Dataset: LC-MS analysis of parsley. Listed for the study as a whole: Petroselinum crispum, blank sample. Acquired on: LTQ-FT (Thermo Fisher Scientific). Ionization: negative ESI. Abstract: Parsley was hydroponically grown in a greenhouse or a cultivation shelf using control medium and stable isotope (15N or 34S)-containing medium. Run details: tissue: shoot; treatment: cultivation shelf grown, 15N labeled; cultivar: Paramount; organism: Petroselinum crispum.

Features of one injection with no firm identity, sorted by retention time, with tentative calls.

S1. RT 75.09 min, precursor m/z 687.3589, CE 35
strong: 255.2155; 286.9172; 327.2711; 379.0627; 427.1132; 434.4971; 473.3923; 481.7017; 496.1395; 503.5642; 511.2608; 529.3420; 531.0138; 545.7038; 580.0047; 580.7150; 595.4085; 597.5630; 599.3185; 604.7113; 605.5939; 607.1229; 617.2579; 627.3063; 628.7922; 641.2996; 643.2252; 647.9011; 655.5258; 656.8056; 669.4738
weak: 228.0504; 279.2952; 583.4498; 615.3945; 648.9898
Ion formula probably C34H55O14-. Much of the strong signal is not assigned to this ion.

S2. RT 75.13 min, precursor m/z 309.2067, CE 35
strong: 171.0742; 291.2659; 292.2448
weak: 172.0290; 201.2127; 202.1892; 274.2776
Composition C18H29O4-; not identified further. This scan alone may not settle the call. Much of the strong signal is not assigned to this ion.

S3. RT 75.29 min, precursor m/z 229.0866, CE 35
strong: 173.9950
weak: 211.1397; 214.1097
Ion formula probably C14H13O3-. This scan alone may not settle the call. Much of the strong signal is not assigned to this ion. The spectrum may be mixed.

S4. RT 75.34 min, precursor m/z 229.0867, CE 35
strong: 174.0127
Ion formula probably C14H13O3-. This scan alone may not settle the call. Much of the strong signal is not assigned to this ion.

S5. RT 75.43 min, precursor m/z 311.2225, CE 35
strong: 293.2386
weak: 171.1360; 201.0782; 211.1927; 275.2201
Ion formula probably C18H31O4-. This scan alone may not settle the call. Much of the strong signal is not assigned to this ion.

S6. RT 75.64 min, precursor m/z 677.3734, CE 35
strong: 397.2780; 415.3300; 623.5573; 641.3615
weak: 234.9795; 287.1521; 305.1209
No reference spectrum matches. Candidate ion formulas, none certain: C27H58N4O13P- (65% of fragment height).

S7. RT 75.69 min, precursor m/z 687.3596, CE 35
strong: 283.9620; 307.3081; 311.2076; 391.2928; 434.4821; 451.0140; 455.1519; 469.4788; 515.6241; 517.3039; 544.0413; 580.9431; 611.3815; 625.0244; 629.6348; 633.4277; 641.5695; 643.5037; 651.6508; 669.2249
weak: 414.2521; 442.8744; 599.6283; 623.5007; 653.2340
Ion formula probably C34H55O14-. Much of the strong signal is not assigned to this ion.

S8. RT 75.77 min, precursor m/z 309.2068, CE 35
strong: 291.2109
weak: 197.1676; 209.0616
Composition C18H29O4-; not identified further. This scan alone may not settle the call. Much of the strong signal is not assigned to this ion.

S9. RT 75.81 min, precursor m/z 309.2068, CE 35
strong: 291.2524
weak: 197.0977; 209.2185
Composition C18H29O4-; not identified further. This scan alone may not settle the call. Much of the strong signal is not assigned to this ion.

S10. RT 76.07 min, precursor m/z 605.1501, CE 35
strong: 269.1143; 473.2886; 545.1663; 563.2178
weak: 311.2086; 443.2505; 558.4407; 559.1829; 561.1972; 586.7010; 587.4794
Composition C28H29O15-; not identified further. This scan alone may not settle the call. Much of the strong signal is not assigned to this ion.

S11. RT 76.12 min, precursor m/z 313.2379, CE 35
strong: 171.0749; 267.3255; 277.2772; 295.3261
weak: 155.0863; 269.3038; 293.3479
Ion formula probably C18H33O4-. This scan alone may not settle the call. Much of the strong signal is not assigned to this ion.

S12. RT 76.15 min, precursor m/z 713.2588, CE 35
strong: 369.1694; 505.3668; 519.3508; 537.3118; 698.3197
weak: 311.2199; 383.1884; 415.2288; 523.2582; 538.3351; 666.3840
Composition C40H41O12-; not identified further. This scan alone may not settle the call. Much of the strong signal is not assigned to this ion.

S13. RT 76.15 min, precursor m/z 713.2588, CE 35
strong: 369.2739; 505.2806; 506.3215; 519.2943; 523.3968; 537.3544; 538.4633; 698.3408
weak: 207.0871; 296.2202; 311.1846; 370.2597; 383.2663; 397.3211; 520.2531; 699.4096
Composition C40H41O12-; not identified further. This scan alone may not settle the call. Much of the strong signal is not assigned to this ion.

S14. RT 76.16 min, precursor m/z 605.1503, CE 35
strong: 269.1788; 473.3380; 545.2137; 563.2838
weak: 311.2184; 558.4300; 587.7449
Composition C28H29O15-; not identified further. This scan alone may not settle the call. Much of the strong signal is not assigned to this ion.

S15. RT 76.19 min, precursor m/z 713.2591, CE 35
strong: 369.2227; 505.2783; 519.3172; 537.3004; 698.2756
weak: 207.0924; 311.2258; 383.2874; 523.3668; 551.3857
Composition C40H41O12-; not identified further. This scan alone may not settle the call.

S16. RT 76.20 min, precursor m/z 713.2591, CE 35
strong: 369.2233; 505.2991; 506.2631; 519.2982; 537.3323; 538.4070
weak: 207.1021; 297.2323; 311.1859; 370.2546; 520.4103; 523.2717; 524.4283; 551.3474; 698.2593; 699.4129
Composition C40H41O12-; not identified further. This scan alone may not settle the call. Much of the strong signal is not assigned to this ion.
